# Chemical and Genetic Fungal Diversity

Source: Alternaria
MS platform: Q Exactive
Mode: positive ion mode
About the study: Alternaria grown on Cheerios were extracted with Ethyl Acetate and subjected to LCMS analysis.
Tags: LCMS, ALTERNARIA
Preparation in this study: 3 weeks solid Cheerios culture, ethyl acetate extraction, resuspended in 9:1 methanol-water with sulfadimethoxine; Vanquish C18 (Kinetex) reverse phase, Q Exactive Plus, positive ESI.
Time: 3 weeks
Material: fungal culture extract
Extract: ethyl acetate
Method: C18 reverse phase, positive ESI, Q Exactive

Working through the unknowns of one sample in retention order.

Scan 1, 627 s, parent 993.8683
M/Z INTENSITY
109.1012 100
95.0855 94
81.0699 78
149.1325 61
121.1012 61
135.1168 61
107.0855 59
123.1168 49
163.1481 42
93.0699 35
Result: Fragments with one fitting formula: 163.1481 C12H19+, 149.1325 C11H17+, 109.1012 C8H13+, 107.0855 C8H11+, 95.0855 C7H11+, 93.0699 C7H9+, 81.0699 C6H9+. Formula: undetermined. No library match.

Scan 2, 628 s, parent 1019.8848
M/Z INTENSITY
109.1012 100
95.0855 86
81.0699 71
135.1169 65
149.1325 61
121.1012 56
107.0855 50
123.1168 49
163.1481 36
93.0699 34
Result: Fragments with one fitting formula: 163.1481 C12H19+, 149.1325 C11H17+, 109.1012 C8H13+, 107.0855 C8H11+, 95.0855 C7H11+, 93.0699 C7H9+, 81.0699 C6H9+. Formula: undetermined. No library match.

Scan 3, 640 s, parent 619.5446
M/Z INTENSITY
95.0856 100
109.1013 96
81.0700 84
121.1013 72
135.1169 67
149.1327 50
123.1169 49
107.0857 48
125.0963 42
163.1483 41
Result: Candidate ion formulas, none certain: C43H71O2+, score 0.89. Under C43H71O2+: main product ions: 163.1483 C12H19+, 149.1327 C11H17+, 125.0963 C8H13O+, 109.1013 C8H13+, 107.0857 C8H11+, 95.0856 C7H11+, 81.0700 C6H9+. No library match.

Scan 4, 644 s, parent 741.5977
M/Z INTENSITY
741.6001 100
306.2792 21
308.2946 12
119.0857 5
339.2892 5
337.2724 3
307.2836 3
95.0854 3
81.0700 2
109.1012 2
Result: Fragments with one fitting formula: 119.0857 C9H11+, 109.1012 C8H13+, 95.0854 C7H11+, 81.0700 C6H9+. Formula: undetermined. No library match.

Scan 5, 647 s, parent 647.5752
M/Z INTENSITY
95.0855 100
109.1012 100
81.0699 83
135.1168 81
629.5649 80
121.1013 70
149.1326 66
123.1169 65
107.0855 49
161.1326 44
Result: Best ion formula, uncertain: C40H75N2O4+. This ion alone may not settle the call. Estimated probability 0.60.
Assigned peaks: 161.1326: C12H17+; 149.1326: C11H17+; 109.1012: C8H13+; 107.0855: C8H11+; 95.0855: C7H11+; 81.0699: C6H9+

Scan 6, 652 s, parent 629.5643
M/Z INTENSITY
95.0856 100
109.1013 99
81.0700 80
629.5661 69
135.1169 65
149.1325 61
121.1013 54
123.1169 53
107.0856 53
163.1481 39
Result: Candidate ion formulas, none certain: C45H73O+, score 0.85. Top candidate: [M+H]+ of C45H72O. Under C45H73O+: main product ions: 163.1481 C12H19+, 149.1325 C11H17+, 109.1013 C8H13+, 107.0856 C8H11+, 95.0856 C7H11+, 81.0700 C6H9+. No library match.

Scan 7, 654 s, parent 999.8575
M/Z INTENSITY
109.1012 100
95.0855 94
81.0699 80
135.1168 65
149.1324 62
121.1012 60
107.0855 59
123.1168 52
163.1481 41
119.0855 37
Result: Fragments with one fitting formula: 163.1481 C12H19+, 149.1324 C11H17+, 119.0855 C9H11+, 109.1012 C8H13+, 107.0855 C8H11+, 95.0855 C7H11+, 81.0699 C6H9+. Formula: undetermined. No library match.

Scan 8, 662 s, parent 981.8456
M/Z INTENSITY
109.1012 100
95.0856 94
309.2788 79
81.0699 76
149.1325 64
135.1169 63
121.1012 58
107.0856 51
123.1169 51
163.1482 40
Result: Fragments with one fitting formula: 163.1482 C12H19+, 149.1325 C11H17+, 109.1012 C8H13+, 107.0856 C8H11+, 95.0856 C7H11+, 81.0699 C6H9+. Formula: undetermined. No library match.

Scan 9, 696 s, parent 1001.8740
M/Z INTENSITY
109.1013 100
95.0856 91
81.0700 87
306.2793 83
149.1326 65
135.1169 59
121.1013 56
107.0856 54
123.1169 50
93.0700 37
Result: Fragments with one fitting formula: 149.1326 C11H17+, 109.1013 C8H13+, 107.0856 C8H11+, 95.0856 C7H11+, 93.0700 C7H9+, 81.0700 C6H9+. Formula: undetermined. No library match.

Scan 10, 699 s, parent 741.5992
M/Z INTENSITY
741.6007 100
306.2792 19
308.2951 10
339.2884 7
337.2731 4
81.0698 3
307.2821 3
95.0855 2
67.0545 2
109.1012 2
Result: Fragments with one fitting formula: 109.1012 C8H13+, 95.0855 C7H11+, 81.0698 C6H9+, 67.0545 C5H7+. Candidate ion formulas, none certain: C42H81N2O8+, score 0.33. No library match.

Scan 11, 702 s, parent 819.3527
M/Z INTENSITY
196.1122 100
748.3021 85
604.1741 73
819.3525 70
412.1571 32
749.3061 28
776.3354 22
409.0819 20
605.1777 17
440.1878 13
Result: Formula: undetermined. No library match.

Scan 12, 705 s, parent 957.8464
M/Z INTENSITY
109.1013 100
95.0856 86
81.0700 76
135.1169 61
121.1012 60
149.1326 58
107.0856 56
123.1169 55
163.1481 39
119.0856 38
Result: Best ion formula, uncertain: C61H113O7+. This ion alone may not settle the call. Estimated probability 0.61.
Assigned peaks: 163.1481: C12H19+; 149.1326: C11H17+; 119.0856: C9H11+; 109.1013: C8H13+; 107.0856: C8H11+; 95.0856: C7H11+; 81.0700: C6H9+

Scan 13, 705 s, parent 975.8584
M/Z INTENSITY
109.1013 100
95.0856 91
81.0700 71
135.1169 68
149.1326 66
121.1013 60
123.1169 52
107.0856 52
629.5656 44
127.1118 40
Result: Fragments with one fitting formula: 149.1326 C11H17+, 127.1118 C8H15O+, 109.1013 C8H13+, 107.0856 C8H11+, 95.0856 C7H11+, 81.0700 C6H9+. Formula: undetermined. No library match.

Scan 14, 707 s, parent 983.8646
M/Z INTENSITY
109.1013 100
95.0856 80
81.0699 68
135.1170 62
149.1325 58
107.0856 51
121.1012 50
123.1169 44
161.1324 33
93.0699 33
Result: Fragments with one fitting formula: 161.1324 C12H17+, 149.1325 C11H17+, 109.1013 C8H13+, 107.0856 C8H11+, 95.0856 C7H11+, 93.0699 C7H9+, 81.0699 C6H9+. Formula: undetermined. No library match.

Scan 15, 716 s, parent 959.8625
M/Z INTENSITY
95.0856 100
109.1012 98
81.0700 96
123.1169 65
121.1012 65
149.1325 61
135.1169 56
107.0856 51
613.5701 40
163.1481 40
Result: Fragments with one fitting formula: 163.1481 C12H19+, 149.1325 C11H17+, 109.1012 C8H13+, 107.0856 C8H11+, 95.0856 C7H11+, 81.0700 C6H9+. Formula: undetermined. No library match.

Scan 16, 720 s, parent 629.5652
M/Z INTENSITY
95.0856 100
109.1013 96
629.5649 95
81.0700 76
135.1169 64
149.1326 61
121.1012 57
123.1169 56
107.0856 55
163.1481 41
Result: Candidate ion formulas, none certain: C45H73O+, score 0.86. Top candidate: [M+H]+ of C45H72O. Under C45H73O+: fragments: 163.1481 C12H19+, 149.1326 C11H17+, 109.1013 C8H13+, 107.0856 C8H11+, 95.0856 C7H11+, 81.0700 C6H9+. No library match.

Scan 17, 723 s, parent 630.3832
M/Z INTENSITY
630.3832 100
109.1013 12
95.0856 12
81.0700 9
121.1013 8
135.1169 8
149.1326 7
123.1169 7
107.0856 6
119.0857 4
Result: Ion C31H53N5NaO7+, likely [M+Na]+ of C31H53N5O7; structure open. This ion alone may not settle the call. Estimated probability 0.89.
Assigned peaks: 630.3832: precursor; 149.1326: C11H17+; 119.0857: C9H11+; 109.1013: C8H13+; 107.0856: C8H11+; 95.0856: C7H11+; 81.0700: C6H9+

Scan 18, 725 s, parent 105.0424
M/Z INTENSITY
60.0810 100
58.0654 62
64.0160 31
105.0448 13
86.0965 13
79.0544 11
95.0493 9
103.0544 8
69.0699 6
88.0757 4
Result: Formula: undetermined. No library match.
